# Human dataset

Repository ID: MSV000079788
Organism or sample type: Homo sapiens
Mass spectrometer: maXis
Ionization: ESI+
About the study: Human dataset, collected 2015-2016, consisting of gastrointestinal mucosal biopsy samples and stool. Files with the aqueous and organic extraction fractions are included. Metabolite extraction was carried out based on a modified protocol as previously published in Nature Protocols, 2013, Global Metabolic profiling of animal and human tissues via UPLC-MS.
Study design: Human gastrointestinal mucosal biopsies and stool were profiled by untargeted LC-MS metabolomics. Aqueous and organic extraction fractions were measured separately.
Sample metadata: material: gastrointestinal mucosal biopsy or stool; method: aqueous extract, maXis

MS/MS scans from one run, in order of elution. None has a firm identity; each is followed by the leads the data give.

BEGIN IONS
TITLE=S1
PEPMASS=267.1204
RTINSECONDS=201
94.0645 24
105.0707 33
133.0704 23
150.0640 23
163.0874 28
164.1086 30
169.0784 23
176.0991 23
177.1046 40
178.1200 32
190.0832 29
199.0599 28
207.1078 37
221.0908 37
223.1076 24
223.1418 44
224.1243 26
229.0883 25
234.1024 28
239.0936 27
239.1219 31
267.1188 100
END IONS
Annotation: Tentative composition C12H20NaO5+. Another ion of the same compound would help confirm this. Much of the strong signal is not assigned to this ion.

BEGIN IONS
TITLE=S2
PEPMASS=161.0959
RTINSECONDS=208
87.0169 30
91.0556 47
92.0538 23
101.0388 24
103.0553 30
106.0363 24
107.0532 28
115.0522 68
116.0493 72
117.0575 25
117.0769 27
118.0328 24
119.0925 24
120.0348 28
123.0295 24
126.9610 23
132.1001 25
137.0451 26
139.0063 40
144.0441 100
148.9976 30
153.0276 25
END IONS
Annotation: Tentative composition C11H13O+. Another ion of the same compound would help confirm this. Much of the strong signal is not assigned to this ion.

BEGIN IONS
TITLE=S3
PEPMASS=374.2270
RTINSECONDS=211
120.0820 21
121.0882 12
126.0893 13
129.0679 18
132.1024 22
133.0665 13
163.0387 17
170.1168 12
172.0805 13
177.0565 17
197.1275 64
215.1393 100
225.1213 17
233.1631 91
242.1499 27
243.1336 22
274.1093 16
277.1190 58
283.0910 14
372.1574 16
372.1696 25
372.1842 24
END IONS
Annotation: Tentative composition C17H32N3O6+.
Possible structures for C17H31N3O6 [M+H]+ (probability): 5% CC(C)CC(NC(=O)C(CC(C)C)NC(=O)CCC(N)C(=O)O)C(=O)O; 4% Glu-Ile-Leu, CCC(C)C(NC(=O)C(N)CCC(=O)O)C(=O)NC(CC(C)C)C(=O)O; 4% Leu-Glu-Leu, CC(C)CC(N)C(=O)NC(CCC(=O)O)C(=O)NC(CC(C)C)C(=O)O; 4% Glu-Leu-Ile, CCC(C)C(NC(=O)C(CC(C)C)NC(=O)C(N)CCC(=O)O)C(=O)O; 83% other
Assigned peaks: 243.1336: C11H19N2O4+; 242.1499: C11H20N3O3+; 215.1393: C10H19N2O3+; 197.1275: C10H17N2O2+; 177.0565: C13H7N+•; 170.1168: C9H16NO2+; 163.0387: C9H7O3+; 132.1024: C6H14NO2+; 121.0882: C8H11N+•; 120.0820: C8H10N+

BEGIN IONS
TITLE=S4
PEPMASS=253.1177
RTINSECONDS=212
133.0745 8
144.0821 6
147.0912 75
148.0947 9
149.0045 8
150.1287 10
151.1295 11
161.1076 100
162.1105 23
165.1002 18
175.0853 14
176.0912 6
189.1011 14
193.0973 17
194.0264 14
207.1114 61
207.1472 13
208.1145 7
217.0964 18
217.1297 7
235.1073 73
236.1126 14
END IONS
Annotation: Tentatively 3-ethyl-2,5-pyrazinedipropanoic acid, CCc1nc(CCC(=O)O)cnc1CCC(=O)O or a related isomer (C12H16N2O4, [M+H]+).
Possible structures for C12H16N2O4 [M+H]+ (probability): 43% 3-ethyl-2,5-pyrazinedipropanoic acid, CCc1nc(CCC(=O)O)cnc1CCC(=O)O; 11% Cc1nc(CCC(=O)O)c(C)nc1CCC(=O)O; 3% O=C(O)CCCc1cnc(CCCC(=O)O)cn1 (in silico); 43% other
Assigned peaks: 235.1073: C12H15N2O3+ loss of H2O; 217.0964: C12H13N2O2+ loss of 2 H2O; 207.1114: C11H15N2O2+ loss of CH2O2; 193.0973: C10H13N2O2+ loss of C2H4O2; 189.1011: C11H13N2O+ loss of CH2O2 + H2O; 161.1076: C10H13N2+ loss of C2H4O4; 150.1287: C10H16N+; 147.0912: C9H11N2+

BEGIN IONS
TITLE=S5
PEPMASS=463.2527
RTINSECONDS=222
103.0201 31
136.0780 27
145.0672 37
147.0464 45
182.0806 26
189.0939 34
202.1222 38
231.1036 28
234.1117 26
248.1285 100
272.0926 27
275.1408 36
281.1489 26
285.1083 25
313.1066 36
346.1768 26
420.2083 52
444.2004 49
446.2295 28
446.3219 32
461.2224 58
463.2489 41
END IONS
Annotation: Neutral losses: NH3 to 446.2295.

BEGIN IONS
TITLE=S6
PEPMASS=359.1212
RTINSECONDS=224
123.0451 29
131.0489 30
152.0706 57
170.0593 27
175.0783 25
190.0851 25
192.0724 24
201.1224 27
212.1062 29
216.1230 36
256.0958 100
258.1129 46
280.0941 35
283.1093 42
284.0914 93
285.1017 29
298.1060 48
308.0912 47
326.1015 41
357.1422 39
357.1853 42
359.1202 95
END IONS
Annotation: Neutral losses: C2H5NO2 to 284.0914. Low-mass fragments fit 123.0451 C7H7O2+.

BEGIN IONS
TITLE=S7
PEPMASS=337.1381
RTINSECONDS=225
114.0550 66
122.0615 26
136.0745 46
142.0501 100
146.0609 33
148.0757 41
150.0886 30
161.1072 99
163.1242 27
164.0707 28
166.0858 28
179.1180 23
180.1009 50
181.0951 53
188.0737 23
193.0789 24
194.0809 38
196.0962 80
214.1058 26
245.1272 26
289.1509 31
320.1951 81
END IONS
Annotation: Neutral losses: C6H8O6 to 161.1072. Low-mass fragments fit 161.1072 C10H13N2+, 142.0501 C6H8NO3+, 114.0550 C5H8NO2+.

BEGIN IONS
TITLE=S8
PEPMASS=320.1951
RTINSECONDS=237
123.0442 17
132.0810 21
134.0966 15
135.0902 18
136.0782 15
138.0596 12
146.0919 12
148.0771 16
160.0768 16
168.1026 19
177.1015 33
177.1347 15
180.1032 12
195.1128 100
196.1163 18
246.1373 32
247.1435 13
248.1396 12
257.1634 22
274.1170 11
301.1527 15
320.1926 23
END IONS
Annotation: Ion C17H26N3O3+, likely [M+H]+ of C17H25N3O3; structure open. A better scan would help confirm this.
Assigned peaks: 257.1634: C16H21N2O+ loss of CH5NO2; 248.1396: C13H18N3O2+ loss of C4H8O; 246.1373: C14H18N2O2+•; 195.1128: C10H15N2O2+; 180.1032: C10H14NO2+; 177.1015: C10H13N2O+; 168.1026: C9H14NO2+; 160.0768: C10H10NO+; 146.0919: C5H12N3O2+; 134.0966: C9H12N+; 132.0810: C9H10N+; 123.0442: C7H7O2+

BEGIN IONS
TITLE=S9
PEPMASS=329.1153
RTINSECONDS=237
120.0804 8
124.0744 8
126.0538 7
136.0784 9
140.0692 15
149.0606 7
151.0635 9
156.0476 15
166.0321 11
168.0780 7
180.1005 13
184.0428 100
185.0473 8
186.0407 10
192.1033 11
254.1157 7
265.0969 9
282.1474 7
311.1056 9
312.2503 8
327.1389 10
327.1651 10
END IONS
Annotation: Tentative composition C14H21N2O5S+.
Assigned peaks: 311.1056: C14H19N2O4S+ loss of H2O; 192.1033: C11H14NO2+; 186.0407: C7H8NO5+; 184.0428: C8H10NO2S+; 166.0321: C8H8NOS+; 156.0476: C7H10NOS+; 149.0606: C9H9O2+; 136.0784: C5H14NOS+; 126.0538: C6H8NO2+; 120.0804: C8H10N+

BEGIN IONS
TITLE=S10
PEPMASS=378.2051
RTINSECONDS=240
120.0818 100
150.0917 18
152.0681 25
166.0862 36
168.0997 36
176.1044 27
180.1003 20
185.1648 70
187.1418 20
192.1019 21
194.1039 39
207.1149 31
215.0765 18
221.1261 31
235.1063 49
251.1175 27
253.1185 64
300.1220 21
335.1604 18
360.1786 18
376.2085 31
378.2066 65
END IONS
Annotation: Low-mass fragments fit 120.0818 C8H10N+. Often a marker: 120.0818 (phenylalanine immonium); isomers are possible.

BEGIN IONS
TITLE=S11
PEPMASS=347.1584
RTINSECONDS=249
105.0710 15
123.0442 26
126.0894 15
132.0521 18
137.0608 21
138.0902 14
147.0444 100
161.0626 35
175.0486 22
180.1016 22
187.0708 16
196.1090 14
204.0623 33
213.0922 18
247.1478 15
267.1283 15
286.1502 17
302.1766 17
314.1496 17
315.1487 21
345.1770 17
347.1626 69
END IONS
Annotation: Low-mass fragments fit 137.0608 C8H9O2+, 105.0710 C8H9+.

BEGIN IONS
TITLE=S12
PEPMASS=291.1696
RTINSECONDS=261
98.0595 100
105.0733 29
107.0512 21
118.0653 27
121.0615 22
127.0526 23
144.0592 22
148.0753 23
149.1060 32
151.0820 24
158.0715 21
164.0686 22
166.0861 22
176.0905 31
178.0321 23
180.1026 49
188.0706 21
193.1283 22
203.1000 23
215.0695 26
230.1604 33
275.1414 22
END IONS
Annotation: Ion C16H23N2O3+, likely [M+H]+ of C16H22N2O3; structure open.

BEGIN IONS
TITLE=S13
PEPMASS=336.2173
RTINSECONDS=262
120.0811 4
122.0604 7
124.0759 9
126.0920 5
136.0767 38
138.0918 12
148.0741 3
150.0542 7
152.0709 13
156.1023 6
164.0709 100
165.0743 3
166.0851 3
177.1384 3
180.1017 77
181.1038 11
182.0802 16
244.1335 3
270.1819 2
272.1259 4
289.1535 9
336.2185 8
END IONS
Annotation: Ion C19H30NO4+, likely [M+H]+ of C19H29NO4; structure open. A better scan would help confirm this.
Assigned peaks: 336.2185: precursor; 182.0802: C9H12NO3+; 180.1017: C10H14NO2+; 164.0709: C9H10NO2+; 156.1023: C8H14NO2+; 152.0709: C8H10NO2+; 150.0542: C8H8NO2+; 138.0918: C8H12NO+; 136.0767: C8H10NO+; 126.0920: C7H12NO+; 124.0759: C7H10NO+; 122.0604: C7H8NO+

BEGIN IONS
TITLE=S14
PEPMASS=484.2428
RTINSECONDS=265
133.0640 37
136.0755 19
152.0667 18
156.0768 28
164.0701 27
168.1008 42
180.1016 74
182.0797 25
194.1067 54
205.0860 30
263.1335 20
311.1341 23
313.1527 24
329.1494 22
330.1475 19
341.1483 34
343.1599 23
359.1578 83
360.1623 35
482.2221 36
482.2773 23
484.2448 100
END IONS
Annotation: No annotation.

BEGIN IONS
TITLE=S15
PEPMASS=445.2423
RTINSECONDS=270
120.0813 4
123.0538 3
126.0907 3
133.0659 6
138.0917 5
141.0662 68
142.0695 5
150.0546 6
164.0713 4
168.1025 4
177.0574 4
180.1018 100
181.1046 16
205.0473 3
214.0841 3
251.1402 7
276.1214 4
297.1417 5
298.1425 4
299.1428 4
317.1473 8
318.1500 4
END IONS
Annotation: Candidate ion formulas, none certain: C23H33N4O5+ (score 0.09, explains 92%).

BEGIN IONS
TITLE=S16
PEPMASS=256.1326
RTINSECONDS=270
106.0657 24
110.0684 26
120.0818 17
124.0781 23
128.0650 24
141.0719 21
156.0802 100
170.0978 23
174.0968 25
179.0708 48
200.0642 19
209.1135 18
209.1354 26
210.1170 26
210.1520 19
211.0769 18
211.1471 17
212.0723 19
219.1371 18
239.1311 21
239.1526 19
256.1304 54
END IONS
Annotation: Low-mass fragments fit 120.0818 C8H10N+, 106.0657 C7H8N+. Often a marker: 120.0818 (phenylalanine immonium); isomers are possible.

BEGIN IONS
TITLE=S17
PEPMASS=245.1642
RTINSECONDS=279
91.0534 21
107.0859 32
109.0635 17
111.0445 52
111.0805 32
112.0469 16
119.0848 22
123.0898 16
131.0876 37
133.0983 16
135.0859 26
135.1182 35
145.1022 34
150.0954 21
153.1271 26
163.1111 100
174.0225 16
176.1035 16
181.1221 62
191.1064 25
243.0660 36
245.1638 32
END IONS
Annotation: Low-mass fragments fit 145.1022 C11H13+, 107.0859 C8H11+.

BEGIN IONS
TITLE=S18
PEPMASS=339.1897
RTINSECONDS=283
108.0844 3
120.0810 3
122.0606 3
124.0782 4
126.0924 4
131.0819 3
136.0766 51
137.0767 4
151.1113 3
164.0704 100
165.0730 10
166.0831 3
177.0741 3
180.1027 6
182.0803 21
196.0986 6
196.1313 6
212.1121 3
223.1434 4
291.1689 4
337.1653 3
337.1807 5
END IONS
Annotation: Tentative composition C17H27N2O5+.
Assigned peaks: 291.1689: C16H23N2O3+ loss of CH4O2; 182.0803: C9H12NO3+; 180.1027: C10H14NO2+; 164.0704: C9H10NO2+; 136.0766: C8H10NO+

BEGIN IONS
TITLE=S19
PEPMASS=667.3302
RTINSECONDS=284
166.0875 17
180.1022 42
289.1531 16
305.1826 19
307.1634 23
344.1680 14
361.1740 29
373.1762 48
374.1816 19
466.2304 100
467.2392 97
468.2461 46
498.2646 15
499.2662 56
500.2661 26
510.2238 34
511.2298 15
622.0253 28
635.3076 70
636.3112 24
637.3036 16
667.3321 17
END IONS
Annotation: Neutral losses: CH4O to 635.3076. Low-mass fragments fit 166.0875 C9H12NO2+.

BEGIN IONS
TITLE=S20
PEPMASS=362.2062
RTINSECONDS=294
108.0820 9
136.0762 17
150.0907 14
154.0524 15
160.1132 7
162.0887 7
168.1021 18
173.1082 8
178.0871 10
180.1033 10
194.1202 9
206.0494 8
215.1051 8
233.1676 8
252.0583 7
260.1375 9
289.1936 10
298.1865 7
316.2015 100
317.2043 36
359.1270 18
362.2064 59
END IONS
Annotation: Ion C19H28N3O4+, likely [M+H]+ of C19H27N3O4; structure open.
Assigned peaks: 362.2064: precursor; 316.2015: C18H26N3O2+ loss of CH2O2; 260.1375: C14H18N3O2+; 180.1033: C10H14NO2+; 178.0871: C10H12NO2+; 173.1082: C11H13N2+; 168.1021: C9H14NO2+; 160.1132: C11H14N+; 154.0524: C10H6N2+•; 150.0907: C9H12NO+; 136.0762: C8H10NO+; 108.0820: C7H10N+

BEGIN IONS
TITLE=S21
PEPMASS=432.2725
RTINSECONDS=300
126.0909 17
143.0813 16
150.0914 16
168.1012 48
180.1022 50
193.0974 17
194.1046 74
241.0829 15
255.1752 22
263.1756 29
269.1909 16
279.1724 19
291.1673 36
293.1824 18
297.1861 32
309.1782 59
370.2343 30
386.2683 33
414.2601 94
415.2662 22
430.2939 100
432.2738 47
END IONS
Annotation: Tentative composition C25H38NO5+.

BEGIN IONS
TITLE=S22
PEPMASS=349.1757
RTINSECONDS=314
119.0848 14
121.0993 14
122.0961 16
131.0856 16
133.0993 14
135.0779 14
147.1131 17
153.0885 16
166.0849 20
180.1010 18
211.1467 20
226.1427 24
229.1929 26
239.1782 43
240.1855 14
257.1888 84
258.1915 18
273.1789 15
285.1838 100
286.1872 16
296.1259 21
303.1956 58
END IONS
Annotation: Low-mass fragments fit 131.0856 C10H11+, 122.0961 C8H12N+.
